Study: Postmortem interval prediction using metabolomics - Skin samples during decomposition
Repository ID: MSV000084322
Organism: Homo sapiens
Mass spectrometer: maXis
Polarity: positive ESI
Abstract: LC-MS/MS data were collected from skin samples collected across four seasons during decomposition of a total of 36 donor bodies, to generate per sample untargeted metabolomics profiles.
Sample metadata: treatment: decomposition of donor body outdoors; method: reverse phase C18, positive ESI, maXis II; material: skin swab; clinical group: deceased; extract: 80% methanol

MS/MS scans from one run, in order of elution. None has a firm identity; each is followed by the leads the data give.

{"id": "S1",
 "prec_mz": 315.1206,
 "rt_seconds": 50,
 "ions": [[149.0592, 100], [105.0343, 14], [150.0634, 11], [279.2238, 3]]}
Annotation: [M+H]+ of C18H18O5, probably Diethylene glycol dibenzoate, O=C(OCCOCCOC(=O)c1ccccc1)c1ccccc1. This scan alone may not settle the call.
Possible structures for C18H18O5 [M+H]+ (probability): Diethylene glycol dibenzoate, O=C(OCCOCCOC(=O)c1ccccc1)c1ccccc1 0.87; not listed 0.13

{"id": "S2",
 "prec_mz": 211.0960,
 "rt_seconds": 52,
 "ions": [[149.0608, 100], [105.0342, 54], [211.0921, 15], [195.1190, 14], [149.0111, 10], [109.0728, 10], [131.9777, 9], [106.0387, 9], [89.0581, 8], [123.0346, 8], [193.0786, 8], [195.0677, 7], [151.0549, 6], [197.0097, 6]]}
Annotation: Ion C11H15O4+, likely [M+H]+ of C11H14O4; structure open.
Possible structures for C11H14O4 [M+H]+ (probability): 2-(2-Hydroxyethoxy)ethyl benzoate, O=C(OCCOCCO)c1ccccc1 0.46; 2-(methoxymethoxy)ethyl benzoate, COCOCCOC(=O)c1ccccc1 0.15; not listed 0.39

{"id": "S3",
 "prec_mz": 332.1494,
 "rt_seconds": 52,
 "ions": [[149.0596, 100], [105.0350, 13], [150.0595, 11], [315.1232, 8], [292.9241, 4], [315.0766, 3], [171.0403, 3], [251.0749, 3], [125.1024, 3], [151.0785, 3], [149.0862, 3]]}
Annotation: Composition C18H22NO5+; not identified further. This scan alone may not settle the call.
Possible structures for C18H18O5 [M+NH4]+ (probability): Diethylene glycol dibenzoate, O=C(OCCOCCOC(=O)c1ccccc1)c1ccccc1 0.30; not listed 0.70

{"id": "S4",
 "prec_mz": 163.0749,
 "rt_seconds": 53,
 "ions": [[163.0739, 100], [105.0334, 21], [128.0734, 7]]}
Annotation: Ion C10H11O2+, likely [M+H]+ of C10H10O2; structure open. This scan alone may not settle the call.
Possible structures for C10H10O2 [M+H]+ (probability): Allyl benzoate, C=CCOC(=O)c1ccccc1 0.20; 1-(7-methoxycyclohepta-1,3,4,6-tetraen-1-yl)ethanone, COC1=CC=C=CC=C1C(C)=O 0.10; Benzoylacetone, CC(=O)CC(=O)c1ccccc1 0.10; not listed 0.60

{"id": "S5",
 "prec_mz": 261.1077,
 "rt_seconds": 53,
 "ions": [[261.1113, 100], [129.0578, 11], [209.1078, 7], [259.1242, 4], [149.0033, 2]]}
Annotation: Composition C13H18NaO4+; not identified further. Another ion of the same compound would help confirm this.

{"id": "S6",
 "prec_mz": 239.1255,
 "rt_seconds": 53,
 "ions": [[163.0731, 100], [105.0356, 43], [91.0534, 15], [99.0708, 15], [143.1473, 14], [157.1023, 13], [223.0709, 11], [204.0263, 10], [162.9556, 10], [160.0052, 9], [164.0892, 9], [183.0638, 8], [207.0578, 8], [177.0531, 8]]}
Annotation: Composition C13H19O4+; not identified further. This scan alone may not settle the call. Some main peaks are unassigned, so the spectrum may be mixed.

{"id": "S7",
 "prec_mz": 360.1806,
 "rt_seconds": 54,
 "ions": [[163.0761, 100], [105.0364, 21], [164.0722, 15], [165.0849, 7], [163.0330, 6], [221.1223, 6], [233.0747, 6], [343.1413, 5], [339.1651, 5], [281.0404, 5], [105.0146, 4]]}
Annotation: Likely Di(propylene glycol) dibenzoate, CC(COCC(C)OC(=O)c1ccccc1)OC(=O)c1ccccc1 or a close isomer (C20H22O5, [M+NH4]+). Class: Benzene and substituted derivatives. This scan alone may not settle the call.
Possible structures for C20H22O5 [M+NH4]+ (probability): Di(propylene glycol) dibenzoate, CC(COCC(C)OC(=O)c1ccccc1)OC(=O)c1ccccc1 0.46; 2-(2-benzoyloxypropoxy)propyl benzoate, CC(COC(=O)c1ccccc1)OCC(C)OC(=O)c1ccccc1 0.19; 2-(1-benzoyloxypropan-2-yloxy)propyl benzoate, CC(COC(=O)c1ccccc1)OC(C)COC(=O)c1ccccc1 0.09; 3-(3-benzoyloxypropoxy)propyl benzoate, O=C(OCCCOCCCOC(=O)c1ccccc1)c1ccccc1 0.08; not listed 0.18

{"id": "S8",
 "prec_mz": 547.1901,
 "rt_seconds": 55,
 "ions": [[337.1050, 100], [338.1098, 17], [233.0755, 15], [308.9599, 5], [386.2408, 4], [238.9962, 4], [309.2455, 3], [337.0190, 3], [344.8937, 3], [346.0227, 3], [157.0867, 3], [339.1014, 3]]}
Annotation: Ranked ion formulas (unconfirmed): C26H31N2O11+, score 0.09.

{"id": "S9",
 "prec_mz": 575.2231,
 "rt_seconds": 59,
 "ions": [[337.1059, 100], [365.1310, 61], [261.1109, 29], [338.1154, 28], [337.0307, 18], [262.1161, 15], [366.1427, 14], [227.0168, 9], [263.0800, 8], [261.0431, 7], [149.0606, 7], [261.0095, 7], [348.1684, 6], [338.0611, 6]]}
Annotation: Ion C31H36NaO9+, likely [M+Na]+ of C31H36O9; structure open.

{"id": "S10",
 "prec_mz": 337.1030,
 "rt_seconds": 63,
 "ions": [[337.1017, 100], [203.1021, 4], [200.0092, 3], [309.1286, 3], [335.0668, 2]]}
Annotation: Best ion formula, uncertain: C18H18NaO5+. This scan alone may not settle the call.

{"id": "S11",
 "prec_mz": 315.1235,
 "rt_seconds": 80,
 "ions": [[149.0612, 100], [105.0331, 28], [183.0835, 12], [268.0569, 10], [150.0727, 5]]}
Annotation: Mass differences fit C5H8O4 to 183.0835. Fragment formulas: 149.0612 C9H9O2+, 105.0331 C7H5O+. [M+H]+ of C18H18O5; best candidate, uncertain: Diethylene glycol dibenzoate, O=C(OCCOCCOC(=O)c1ccccc1)c1ccccc1. Class: Benzene and substituted derivatives.
Possible structures for C18H18O5 [M+H]+ (probability): Diethylene glycol dibenzoate, O=C(OCCOCCOC(=O)c1ccccc1)c1ccccc1 0.65; not listed 0.35

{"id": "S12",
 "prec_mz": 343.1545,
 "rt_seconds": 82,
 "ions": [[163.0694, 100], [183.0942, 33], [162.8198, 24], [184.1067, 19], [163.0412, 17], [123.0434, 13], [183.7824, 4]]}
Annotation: Best ion formula, uncertain: C20H23O5+. This scan alone may not settle the call. Some main peaks are unassigned, so the spectrum may be mixed.

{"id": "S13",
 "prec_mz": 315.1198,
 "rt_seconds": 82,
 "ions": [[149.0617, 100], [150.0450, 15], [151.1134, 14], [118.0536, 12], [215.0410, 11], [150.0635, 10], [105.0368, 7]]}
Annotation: Composition C18H19O5+; not identified further. This scan alone may not settle the call. Some main peaks are unassigned, so the spectrum may be mixed.

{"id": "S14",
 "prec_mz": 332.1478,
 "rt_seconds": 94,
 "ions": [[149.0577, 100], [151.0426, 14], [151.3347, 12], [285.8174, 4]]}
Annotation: Composition C18H22NO5+; not identified further. This scan alone may not settle the call. Some main peaks are unassigned, so the spectrum may be mixed.

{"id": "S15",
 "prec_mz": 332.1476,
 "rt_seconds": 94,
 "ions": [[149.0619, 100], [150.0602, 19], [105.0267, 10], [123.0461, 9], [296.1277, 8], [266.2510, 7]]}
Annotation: Best ion formula, uncertain: C18H22NO5+. This scan alone may not settle the call. Some main peaks are unassigned, so the spectrum may be mixed.

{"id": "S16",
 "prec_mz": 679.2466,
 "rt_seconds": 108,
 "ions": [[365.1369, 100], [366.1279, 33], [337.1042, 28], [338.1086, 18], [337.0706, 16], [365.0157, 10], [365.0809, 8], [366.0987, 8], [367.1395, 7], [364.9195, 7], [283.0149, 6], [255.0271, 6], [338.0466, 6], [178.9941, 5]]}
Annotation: Best ion formula, uncertain: C35H35N8O5S+. This scan alone may not settle the call.
Possible structures for C35H34N8O5S [M+H]+ (probability): [C-]#[N+]C(=Cc1cc2c(s1)-c1ccc(N(C)CCOC(=O)NCc3ccc(COc4nc(N)nc5nc[nH]c45)cc3)cc1C2(C)C)C(=O)OC 0.19; COC(=O)C(C#N)=Cc1cc2c(s1)-c1ccc(N(C)CCOC(=O)NCc3ccc(COc4nc(N)nc5nc[nH]c45)cc3)cc1C2(C)C 0.06; not listed 0.75

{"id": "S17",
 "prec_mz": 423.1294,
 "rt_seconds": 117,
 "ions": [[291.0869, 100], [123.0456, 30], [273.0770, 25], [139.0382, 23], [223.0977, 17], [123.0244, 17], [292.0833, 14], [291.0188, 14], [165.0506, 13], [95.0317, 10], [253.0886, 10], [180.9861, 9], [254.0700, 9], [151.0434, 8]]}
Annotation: Mass differences fit C5H8O4 to 291.0869. Fragments: 291.0869 C15H15O6+, 273.0770 C15H13O5+, 253.0886 C16H13O3+, 223.0977 C12H15O4+, 139.0382 C7H7O3+, 123.0456 C7H7O2+. [M+H]+ of C20H22O10; a weak lead is Oc1ccc(C2Oc3cc(OC4OCC(O)C(O)C4O)cc(O)c3CC2O)cc1O or something close to it.
Possible structures for C20H22O10 [M+H]+ (probability): OCC1OC(OC2Cc3c(O)cc(O)cc3OC2c2ccc(O)c(O)c2)C(O)C1O 0.15; Oc1ccc(C2Oc3cc(OC4OCC(O)C(O)C4O)cc(O)c3CC2O)cc1O 0.09; OCC1OC(Oc2cc(O)c3c(c2)OC(c2ccc(O)c(O)c2)C(O)C3)C(O)C1O 0.08; not listed 0.68

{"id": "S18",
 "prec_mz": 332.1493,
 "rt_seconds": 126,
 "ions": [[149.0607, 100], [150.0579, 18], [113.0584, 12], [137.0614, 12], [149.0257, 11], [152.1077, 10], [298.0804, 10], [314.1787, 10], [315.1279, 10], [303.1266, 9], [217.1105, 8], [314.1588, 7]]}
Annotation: Composition C18H22NO5+; not identified further. This scan alone may not settle the call.

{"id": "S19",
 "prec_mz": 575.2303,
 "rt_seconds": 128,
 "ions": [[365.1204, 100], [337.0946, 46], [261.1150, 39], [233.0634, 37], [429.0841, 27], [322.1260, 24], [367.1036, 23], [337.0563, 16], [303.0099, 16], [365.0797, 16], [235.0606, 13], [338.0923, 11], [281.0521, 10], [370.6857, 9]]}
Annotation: Best ion formula, uncertain: C31H36NaO9+. This scan alone may not settle the call.

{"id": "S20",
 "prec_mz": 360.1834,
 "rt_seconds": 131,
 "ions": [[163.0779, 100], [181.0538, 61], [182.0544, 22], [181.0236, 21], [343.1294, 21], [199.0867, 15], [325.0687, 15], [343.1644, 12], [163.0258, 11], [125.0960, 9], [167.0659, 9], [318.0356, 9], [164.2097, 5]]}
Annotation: Best ion formula, uncertain: C20H26NO5+. This scan alone may not settle the call. Some main peaks are unassigned, so the spectrum may be mixed.

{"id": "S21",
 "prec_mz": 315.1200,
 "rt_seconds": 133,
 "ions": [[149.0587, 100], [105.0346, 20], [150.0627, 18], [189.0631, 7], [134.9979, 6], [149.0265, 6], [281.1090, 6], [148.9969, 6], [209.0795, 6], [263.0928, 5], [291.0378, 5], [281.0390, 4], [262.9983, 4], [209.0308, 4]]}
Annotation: [M+H]+ of C18H18O5, probably Diethylene glycol dibenzoate, O=C(OCCOCCOC(=O)c1ccccc1)c1ccccc1. This scan alone may not settle the call.
Possible structures for C18H18O5 [M+H]+ (probability): Diethylene glycol dibenzoate, O=C(OCCOCCOC(=O)c1ccccc1)c1ccccc1 0.87; not listed 0.13

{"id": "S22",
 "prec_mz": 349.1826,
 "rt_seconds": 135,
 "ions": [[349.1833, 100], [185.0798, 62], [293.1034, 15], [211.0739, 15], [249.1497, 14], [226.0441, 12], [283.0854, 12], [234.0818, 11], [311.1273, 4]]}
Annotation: Composition C14H30NaO8+; not identified further. Another ion of the same compound would help confirm this.

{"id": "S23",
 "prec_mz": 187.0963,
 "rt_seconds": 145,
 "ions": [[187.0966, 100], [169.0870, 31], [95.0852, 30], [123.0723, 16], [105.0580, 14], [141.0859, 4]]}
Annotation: Mass differences fit H2O to 169.0870. Ion C9H15O4+, likely [M+H]+ of C9H14O4; structure open.
Possible structures for C9H14O4 [M+H]+ (probability): 1,1-Cyclopentanediacetic acid, O=C(O)CC1(CC(=O)O)CCCC1 0.18; 1,2-Cyclohexanedicarboxylic acid, 4-methyl-, CC1CCC(C(=O)O)C(C(=O)O)C1 0.03; not listed 0.79

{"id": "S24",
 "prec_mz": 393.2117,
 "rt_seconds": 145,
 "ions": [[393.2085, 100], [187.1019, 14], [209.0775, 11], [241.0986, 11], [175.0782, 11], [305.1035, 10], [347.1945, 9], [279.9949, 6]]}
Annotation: Best ion formula, uncertain: C16H34NaO9+. Another ion of the same compound would help confirm this.

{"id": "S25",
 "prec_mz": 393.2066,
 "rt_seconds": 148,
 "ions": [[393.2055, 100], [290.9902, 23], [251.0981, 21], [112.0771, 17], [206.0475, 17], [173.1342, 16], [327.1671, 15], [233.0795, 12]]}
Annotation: Composition C16H34NaO9+; not identified further. Another ion of the same compound would help confirm this.

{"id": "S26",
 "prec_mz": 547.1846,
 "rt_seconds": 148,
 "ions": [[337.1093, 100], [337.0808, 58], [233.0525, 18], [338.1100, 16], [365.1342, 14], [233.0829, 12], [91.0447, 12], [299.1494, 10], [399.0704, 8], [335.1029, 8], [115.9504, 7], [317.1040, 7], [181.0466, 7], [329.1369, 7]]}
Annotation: Ranked ion formulas (unconfirmed): C25H31N4O8S+, score 0.10.

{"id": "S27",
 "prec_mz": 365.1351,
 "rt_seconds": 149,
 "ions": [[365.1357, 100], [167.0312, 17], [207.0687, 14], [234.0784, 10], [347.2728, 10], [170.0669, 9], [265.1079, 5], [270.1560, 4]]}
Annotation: Composition C20H22NaO5+; not identified further. Another ion of the same compound would help confirm this.

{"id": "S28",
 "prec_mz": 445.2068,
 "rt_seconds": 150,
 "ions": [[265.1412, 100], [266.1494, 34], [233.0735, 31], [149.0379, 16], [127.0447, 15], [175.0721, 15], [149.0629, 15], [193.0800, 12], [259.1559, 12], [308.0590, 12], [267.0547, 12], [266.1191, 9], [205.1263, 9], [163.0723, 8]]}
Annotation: Ion C21H33O10+, likely [M+H]+ of C21H32O10; structure open. This scan alone may not settle the call.
Possible structures for C21H32O10 [M+H]+ (probability): dihydrophaseic acid 4-O-glucoside, CC(C=CC1(O)C2(C)COC1(C)CC(OC1OC(CO)C(O)C(O)C1O)C2)=CC(=O)O 0.35; not listed 0.65

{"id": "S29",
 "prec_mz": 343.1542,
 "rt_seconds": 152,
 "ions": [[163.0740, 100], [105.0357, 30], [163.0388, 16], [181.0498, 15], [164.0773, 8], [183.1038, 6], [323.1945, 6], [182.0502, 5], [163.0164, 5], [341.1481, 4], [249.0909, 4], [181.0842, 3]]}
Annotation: [M+H]+ of C20H22O5; best candidate, uncertain: Di(propylene glycol) dibenzoate, CC(COCC(C)OC(=O)c1ccccc1)OC(=O)c1ccccc1. This scan alone may not settle the call.
Possible structures for C20H22O5 [M+H]+ (probability): Di(propylene glycol) dibenzoate, CC(COCC(C)OC(=O)c1ccccc1)OC(=O)c1ccccc1 0.50; 2-(2-benzoyloxypropoxy)propyl benzoate, CC(COC(=O)c1ccccc1)OCC(C)OC(=O)c1ccccc1 0.06; 3-(3-benzoyloxypropoxy)propyl benzoate, O=C(OCCCOCCCOC(=O)c1ccccc1)c1ccccc1 0.04; not listed 0.40
